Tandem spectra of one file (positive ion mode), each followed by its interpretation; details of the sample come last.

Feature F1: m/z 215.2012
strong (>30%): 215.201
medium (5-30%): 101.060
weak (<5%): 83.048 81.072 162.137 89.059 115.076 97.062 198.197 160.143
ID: Likely formula C13H26O2 ([M+H]+, ion C13H27O2+). Class: Fatty Acyls. Observed at 6.6 min.
Structure candidates for C13H26O2 [M+H]+, most likely first: Undecyl acetate, CCCCCCCCCCCOC(C)=O (0.15); 9,10-dimethylundecanoic acid, CC(C)C(C)CCCCCCCC(=O)O (0.05); none of these (0.80)
Annotated peaks: 83.048 C5H7O+; 101.060 C5H9O2+; 115.076 C6H11O2+; 215.201 C13H27O2+ (precursor)

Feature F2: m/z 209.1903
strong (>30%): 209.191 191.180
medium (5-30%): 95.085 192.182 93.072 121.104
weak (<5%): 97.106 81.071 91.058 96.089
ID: Likely formula C14H26O2 ([M+H-H2O]+, ion C14H25O+). This scan alone may not settle the call. Observed at 6.6 min.
Annotated peaks: 95.085 C7H11+; 191.180 C14H23+ loss of H2O; 209.191 C14H25O+ (precursor)

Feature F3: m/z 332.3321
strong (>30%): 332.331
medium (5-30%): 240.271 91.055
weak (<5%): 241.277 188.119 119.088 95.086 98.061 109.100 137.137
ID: Ion formula probably C23H42N+. Observed at 6.6 min.

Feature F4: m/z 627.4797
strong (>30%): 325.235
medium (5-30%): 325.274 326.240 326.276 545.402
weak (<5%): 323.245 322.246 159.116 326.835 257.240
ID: The ion is C34H68NaO8+. This scan alone may not settle the call. Observed at 6.6 min.
Annotated peaks: 323.245 C16H35O6+; 325.274 C20H37O3+

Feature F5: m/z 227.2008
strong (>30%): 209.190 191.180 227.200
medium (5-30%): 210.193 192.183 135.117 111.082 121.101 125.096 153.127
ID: Tentatively delta-Tetradecalactone, CCCCCCCCCC1CCCC(=O)O1 or a related isomer (C14H26O2, [M+H]+). Class: Lactones. Observed at 6.6 min.
Structure candidates for C14H26O2 [M+H]+, most likely first: delta-Tetradecalactone, CCCCCCCCCC1CCCC(=O)O1 (0.36); gamma-Tetradecalactone, CCCCCCCCCCC1CCC(=O)O1 (0.07); 8-heptyloxocan-2-one, CCCCCCCC1CCCCCC(=O)O1 (0.04); none of these (0.53)
Annotated peaks: 111.082 C7H11O+; 121.101 C9H13+; 125.096 C8H13O+; 153.127 C10H17O+ loss of C4H10O; 191.180 C14H23+ loss of 2 H2O; 209.190 C14H25O+ loss of H2O; 227.200 C14H27O2+ (precursor)

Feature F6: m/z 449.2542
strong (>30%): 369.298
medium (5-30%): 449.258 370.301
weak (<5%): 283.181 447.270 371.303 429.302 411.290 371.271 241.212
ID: [M+Na]+ of C20H42O7S; probably 2-[2-(2-tetradecoxyethoxy)ethoxy]ethyl hydrogen sulfate, CCCCCCCCCCCCCCOCCOCCOCCOS(=O)(=O)O or a near isomer. Class: Organic sulfuric acids and derivatives. Observed at 6.6 min.
Structure candidates for C20H42O7S [M+Na]+, most likely first: 2-[2-(2-tetradecoxyethoxy)ethoxy]ethyl hydrogen sulfate, CCCCCCCCCCCCCCOCCOCCOCCOS(=O)(=O)O (0.79); none of these (0.21)
Annotated peaks: 369.298 C20H42NaO4+ loss of SO3; 449.258 C20H42NaO7S+ (precursor)

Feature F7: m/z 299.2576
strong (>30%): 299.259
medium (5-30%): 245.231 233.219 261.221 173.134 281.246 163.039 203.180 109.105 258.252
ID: Ion formula probably C18H35O3+. Observed at 6.6 min.

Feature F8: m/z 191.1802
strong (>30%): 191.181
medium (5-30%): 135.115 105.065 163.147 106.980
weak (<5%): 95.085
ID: Fragments with one fitting formula: 95.085 C7H11+. Observed at 6.6 min.

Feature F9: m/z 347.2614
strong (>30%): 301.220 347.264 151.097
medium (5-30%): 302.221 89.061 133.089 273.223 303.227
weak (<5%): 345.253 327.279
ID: Mass differences fit C2H6O to 301.220. Fragments with one fitting formula: 89.061 C4H9O2+. Observed at 6.6 min.

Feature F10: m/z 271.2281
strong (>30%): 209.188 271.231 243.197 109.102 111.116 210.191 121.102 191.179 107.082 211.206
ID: Mass differences fit C2H4 to 243.197, C2H4O2 to 211.206. Fragments with one fitting formula: 109.102 C8H13+. Observed at 6.6 min.

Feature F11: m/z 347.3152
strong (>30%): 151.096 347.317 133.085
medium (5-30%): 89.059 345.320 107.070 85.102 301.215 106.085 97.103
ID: Tentatively 2-[2-(2-tetradecoxyethoxy)ethoxy]ethanol, CCCCCCCCCCCCCCOCCOCCOCCO or a related isomer (C20H42O4, [M+H]+). This scan alone may not settle the call. Observed at 6.7 min.
Structure candidates for C20H42O4 [M+H]+, most likely first: 2-[2-(2-tetradecoxyethoxy)ethoxy]ethanol, CCCCCCCCCCCCCCOCCOCCOCCO (0.58); none of these (0.42)
Annotated peaks: 85.102 C6H13+; 107.070 C4H11O3+; 151.096 C6H15O4+; 347.317 C20H43O4+ (precursor)

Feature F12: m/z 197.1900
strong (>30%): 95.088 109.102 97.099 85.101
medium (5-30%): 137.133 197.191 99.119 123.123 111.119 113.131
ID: The ion is C13H25O+. This scan alone may not settle the call. Observed at 6.7 min.

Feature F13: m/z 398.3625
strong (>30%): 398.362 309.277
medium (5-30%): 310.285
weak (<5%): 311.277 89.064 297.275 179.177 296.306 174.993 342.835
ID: Tentatively CCCCCCCCC=CCCCCCCCC(=O)OCC[N+](C)(C)CCO or a related isomer (C24H48NO3, [M]+). Observed at 6.7 min.
Structure candidates for C24H48NO3 [M]+, most likely first: CCCCCCCCC=CCCCCCCCC(=O)OCC[N+](C)(C)CCO (0.57); none of these (0.43)
Annotated peaks: 309.277 C20H37O2+ loss of C4H11NO; 398.362 C24H48NO3+ (precursor)

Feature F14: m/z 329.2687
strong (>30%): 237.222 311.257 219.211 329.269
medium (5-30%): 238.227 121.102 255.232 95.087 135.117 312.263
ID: Likely the lipid MG 16:1 (C19H36O4, [M+H]+). Observed at 6.7 min.
Annotated peaks: 121.102 C9H13+; 135.117 C10H15+; 219.211 C16H27+; 237.222 C16H29O+ loss of C3H8O3; 255.232 C16H31O2+ loss of C3H6O2; 311.257 C19H35O3+ loss of H2O; 329.269 C19H37O4+ (precursor)

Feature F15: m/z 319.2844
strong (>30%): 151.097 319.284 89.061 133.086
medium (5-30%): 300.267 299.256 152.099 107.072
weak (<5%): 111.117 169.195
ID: Likely formula C18H38O4 ([M+H]+, ion C18H39O4+). Observed at 6.7 min.
Structure candidates for C18H38O4 [M+H]+, most likely first: Triethylene Glycol Monododecyl Ether, CCCCCCCCCCCCOCCOCCOCCO (0.30); none of these (0.70)
Annotated peaks: 111.117 C8H15+; 151.097 C6H15O4+; 169.195 C12H25+; 319.284 C18H39O4+ (precursor)

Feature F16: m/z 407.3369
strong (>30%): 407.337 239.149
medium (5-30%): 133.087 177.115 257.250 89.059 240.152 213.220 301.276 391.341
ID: [M+H]+ of C22H46O6; probably Laureth-5, CCCCCCCCCCCCOCCOCCOCCOCCOCCO or a near isomer. Class: Organooxygen compounds. Observed at 6.7 min.
Structure candidates for C22H46O6 [M+H]+, most likely first: Laureth-5, CCCCCCCCCCCCOCCOCCOCCOCCOCCO (0.74); CCCCCCCCC(C)CCOCCOCCOCCOCCOCCO (0.04); CCCCCCC(C)CCCCOCCOCCOCCOCCOCCO (0.04); CCCCCCCC(C)CCCOCCOCCOCCOCCOCCO (0.03); none of these (0.15)
Annotated peaks: 213.220 C14H29O+; 239.149 C10H23O6+; 301.276 C18H37O3+; 407.337 C22H47O6+ (precursor)

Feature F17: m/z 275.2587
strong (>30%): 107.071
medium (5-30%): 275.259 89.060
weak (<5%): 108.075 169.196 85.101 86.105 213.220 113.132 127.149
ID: [M+H]+ of C16H34O3; probably 2-(2-dodecoxyethoxy)ethanol, CCCCCCCCCCCCOCCOCCO or a near isomer. Class: Organooxygen compounds. Observed at 6.7 min.
Structure candidates for C16H34O3 [M+H]+, most likely first: 2-(2-dodecoxyethoxy)ethanol, CCCCCCCCCCCCOCCOCCO (0.80); none of these (0.20)
Annotated peaks: 85.101 C6H13+; 107.071 C4H11O3+; 169.196 C12H25+; 275.259 C16H35O3+ (precursor)

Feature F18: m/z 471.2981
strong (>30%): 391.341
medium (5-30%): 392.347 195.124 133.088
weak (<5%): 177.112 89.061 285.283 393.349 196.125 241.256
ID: Tentatively CCCCCCCCCCCCCCOCCOCCOCCOCCOS(=O)(=O)O or a related isomer (C22H46O8S, [M+H]+). Class: Organic sulfuric acids and derivatives. This scan alone may not settle the call. Observed at 6.7 min.
Structure candidates for C22H46O8S [M+H]+, most likely first: CCCCCCCCCCCCCCOCCOCCOCCOCCOS(=O)(=O)O (0.51); none of these (0.49)
Annotated peaks: 177.112 C8H17O4+; 391.341 C22H47O5+ loss of SO3

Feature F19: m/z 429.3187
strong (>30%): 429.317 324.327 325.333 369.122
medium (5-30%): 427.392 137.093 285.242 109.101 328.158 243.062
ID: The ion is C22H46NaO6+. This ion alone may not settle the call. Observed at 6.7 min.

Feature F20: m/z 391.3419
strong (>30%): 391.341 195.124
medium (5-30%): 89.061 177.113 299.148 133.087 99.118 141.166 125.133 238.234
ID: Ion formula probably C22H47O5+. May be an in-source fragment. Observed at 6.8 min.
Annotated peaks: 99.118 C7H15+; 125.133 C9H17+; 195.124 C8H19O5+; 391.341 C22H47O5+ (precursor)

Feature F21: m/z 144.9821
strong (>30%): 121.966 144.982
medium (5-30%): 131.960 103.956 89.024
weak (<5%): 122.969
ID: Reads as inorganic or metal-containing ion. Observed at 6.8 min.

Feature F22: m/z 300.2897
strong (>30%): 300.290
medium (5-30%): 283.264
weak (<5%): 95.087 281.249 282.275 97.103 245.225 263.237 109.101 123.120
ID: Tentatively Palmitoylethanolamide, CCCCCCCCCCCCCCCC(=O)NCCO or a related isomer (C18H37NO2, [M+H]+). Observed at 6.8 min.

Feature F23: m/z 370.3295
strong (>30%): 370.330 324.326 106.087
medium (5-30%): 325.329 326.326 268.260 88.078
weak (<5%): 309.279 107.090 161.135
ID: The ion is C22H44NO3+. This scan alone may not settle the call. Observed at 6.9 min.
Annotated peaks: 106.087 C4H12NO2+; 309.279 C20H37O2+ loss of C2H7NO; 324.326 C21H42NO+ loss of CH2O2; 370.330 C22H44NO3+ (precursor)

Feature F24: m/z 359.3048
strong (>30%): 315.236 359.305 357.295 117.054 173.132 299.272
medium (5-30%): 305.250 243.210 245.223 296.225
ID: Ion formula probably C23H39N2O+. This scan alone may not settle the call. Some main peaks are unassigned, so the spectrum may be mixed. Observed at 6.9 min.

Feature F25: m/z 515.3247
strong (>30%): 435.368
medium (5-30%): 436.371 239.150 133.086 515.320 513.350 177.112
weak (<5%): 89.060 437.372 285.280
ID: Tentatively CCCCCCCCCCCCCCOCCOCCOCCOCCOCCOS(=O)(=O)O or a related isomer (C24H50O9S, [M+H]+). Class: Organic sulfuric acids and derivatives. Observed at 6.9 min.
Structure candidates for C24H50O9S [M+H]+, most likely first: CCCCCCCCCCCCCCOCCOCCOCCOCCOCCOS(=O)(=O)O (0.62); none of these (0.38)
Annotated peaks: 89.060 C4H9O2+; 133.086 C6H13O3+; 177.112 C8H17O4+; 239.150 C10H23O6+; 435.368 C24H51O6+ loss of SO3; 515.320 C24H51O9S+ (precursor)

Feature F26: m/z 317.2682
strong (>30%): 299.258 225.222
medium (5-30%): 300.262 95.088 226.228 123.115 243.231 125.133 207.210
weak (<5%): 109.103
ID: Likely the lipid MG 15:0 (C18H36O4, [M+H]+). Observed at 6.9 min.
Annotated peaks: 125.133 C9H17+; 207.210 C15H27+; 225.222 C15H29O+ loss of C3H8O3; 243.231 C15H31O2+ loss of C3H6O2; 299.258 C18H35O3+ loss of H2O

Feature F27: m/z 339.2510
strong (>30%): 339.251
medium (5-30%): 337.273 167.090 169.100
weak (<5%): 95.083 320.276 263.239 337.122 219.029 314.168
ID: Ion formula probably C20H35O4+. This scan alone may not settle the call. Observed at 6.9 min.

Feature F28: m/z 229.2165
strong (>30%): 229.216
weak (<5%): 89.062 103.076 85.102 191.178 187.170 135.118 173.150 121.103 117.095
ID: The ion is C14H29O2+. This scan alone may not settle the call. Observed at 7.0 min.

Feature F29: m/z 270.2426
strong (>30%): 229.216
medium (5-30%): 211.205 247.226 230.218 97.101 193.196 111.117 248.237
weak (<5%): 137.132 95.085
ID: Ion formula probably C16H32NO2+. Observed at 7.0 min.
Annotated peaks: 95.085 C7H11+; 97.101 C7H13+; 111.117 C8H15+; 137.132 C10H17+; 193.196 C14H25+ loss of C2H7NO2; 211.205 C14H27O+ loss of C2H5NO; 229.216 C14H29O2+ loss of C2H3N

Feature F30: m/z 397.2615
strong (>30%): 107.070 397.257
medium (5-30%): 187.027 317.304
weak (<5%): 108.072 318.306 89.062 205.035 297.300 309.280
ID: Tentatively 2-(2-pentadecoxyethoxy)ethyl hydrogen sulfate, CCCCCCCCCCCCCCCOCCOCCOS(=O)(=O)O or a related isomer (C19H40O6S, [M+H]+). Observed at 7.0 min.
Structure candidates for C19H40O6S [M+H]+, most likely first: 2-(2-pentadecoxyethoxy)ethyl hydrogen sulfate, CCCCCCCCCCCCCCCOCCOCCOS(=O)(=O)O (0.62); none of these (0.38)
Annotated peaks: 107.070 C4H11O3+; 187.027 C4H11O6S+; 317.304 C19H41O3+ loss of SO3

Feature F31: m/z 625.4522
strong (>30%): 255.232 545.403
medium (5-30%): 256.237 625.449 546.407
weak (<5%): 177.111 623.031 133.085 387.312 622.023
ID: Tentatively CCCCCCCCCCCCCC(=O)OCCOCCOCCOCCOCCOCCOCCOCCOCCO or a related isomer (C32H64O11, [M+H]+). Observed at 7.0 min.
Structure candidates for C32H64O11 [M+H]+, most likely first: CCCCCCCCCCCCCC(=O)OCCOCCOCCOCCOCCOCCOCCOCCOCCO (0.50); none of these (0.50)
Annotated peaks: 255.232 C16H31O2+; 545.403 C30H57O8+ loss of C2H8O3; 625.449 C32H65O11+ (precursor)

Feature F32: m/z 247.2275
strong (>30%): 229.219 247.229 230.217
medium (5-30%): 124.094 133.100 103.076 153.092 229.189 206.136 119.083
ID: Ion formula probably C14H31O3+. This scan alone may not settle the call. Observed at 7.0 min.

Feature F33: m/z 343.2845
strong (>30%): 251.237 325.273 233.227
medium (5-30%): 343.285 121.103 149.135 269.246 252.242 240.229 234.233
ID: Likely formula C20H38O4 ([M+H]+, ion C20H39O4+). Class: Glycerolipids. Observed at 7.1 min.
Annotated peaks: 233.227 C17H29+; 251.237 C17H31O+ loss of C3H8O3; 269.246 C17H33O2+ loss of C3H6O2; 325.273 C20H37O3+ loss of H2O; 343.285 C20H39O4+ (precursor)

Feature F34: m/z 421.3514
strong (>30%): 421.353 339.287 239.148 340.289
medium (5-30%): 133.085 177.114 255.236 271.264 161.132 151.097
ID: Ion formula probably C23H49O6+. Observed at 7.1 min.
Structure candidates for C23H48O6 [M+H]+, most likely first: CCCCCCCOCCOCCOCCOCCOCCOCCCCCC (0.07); CC(C)CC(C)CCCC(C)CCOCCOCCOCCOCCOCCO (0.06); CCC(CCCCCCOCCOCCOCCOCCOCCO)CC(C)C (0.06); CCCCCCCCC(CCCC)OCCOCCOCCOCCOCCO (0.05); CC(C)CC(C)CC(C)CC(C)COCCOCCOCCOCCOCCO (0.04); none of these (0.72)
Annotated peaks: 151.097 C6H15O4+; 161.132 C12H17+; 239.148 C10H23O6+; 271.264 C17H35O2+; 339.287 C21H39O3+ loss of C2H10O3; 421.353 C23H49O6+ (precursor)

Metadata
Organism: Homo sapiens
Mass spectrometer: maXis
Preparation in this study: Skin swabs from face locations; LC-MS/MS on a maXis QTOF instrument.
Material: facial skin swab
Time: day 14, 88 hours after use
Treatment: Colgate facial cleanser
Study: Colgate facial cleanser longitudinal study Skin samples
Keywords: Facial cleanser, skin, temporal
Repository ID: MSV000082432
